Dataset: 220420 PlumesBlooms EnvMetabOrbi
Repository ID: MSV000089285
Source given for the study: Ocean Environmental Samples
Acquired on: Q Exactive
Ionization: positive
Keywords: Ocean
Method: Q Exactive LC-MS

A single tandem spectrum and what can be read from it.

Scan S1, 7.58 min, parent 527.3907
Mz 313.1861 Int 18.0 [C13H29O8+]
Mz 295.1754 Int 34.8 [C13H27O7+]
Mz 283.1744 Int 3.1
Mz 228.1960 Int 78.4 [C13H26NO2+]
Mz 221.1386 Int 7.4 [C10H21O5+]
Mz 219.1225 Int 9.9 [C10H19O5+]
Mz 216.1964 Int 11.0 [C12H26NO2+]
Mz 209.1387 Int 14.0 [C9H21O5+]
Mz 207.1228 Int 17.4 [C9H19O5+]
Mz 199.1692 Int 14.3 [C12H23O2+]
Mz 198.1854 Int 45.8 [C12H24NO+]
Mz 196.1696 Int 7.4 [C12H22NO+]
Mz 181.1587 Int 18.7 [C12H21O+]
Mz 179.1432 Int 6.0 [C12H19O+]
Mz 177.1121 Int 13.7 [C8H17O4+]
Mz 175.0966 Int 34.1 [C8H15O4+]
Mz 163.1483 Int 19.3 [C12H19+]
Mz 163.0961 Int 4.1 [C7H15O4+]
Mz 161.1323 Int 6.0 [C12H17+]
Mz 147.1018 Int 4.6 [C7H15O3+]
Mz 133.0860 Int 77.2
Mz 131.0704 Int 44.1 [C6H11O3+]
Mz 121.1013 Int 4.2 [C9H13+]
Mz 121.0856 Int 6.8 [C5H13O3+]
Mz 119.0707 Int 5.2 [C5H11O3+]
Mz 107.0855 Int 3.8
Mz 107.0703 Int 10.5 [C4H11O3+]
Mz 103.0755 Int 15.5 [C5H11O2+]
Mz 95.0855 Int 4.0
Mz 89.0598 Int 84.4 [C4H9O2+]
Mz 87.0442 Int 100.0 [C4H7O2+]
Mz 83.0859 Int 3.4
Mz 81.0702 Int 6.4 [C6H9+]
Result: Ion formula probably C25H55N2O9+. Another ion of the same compound would help confirm this.
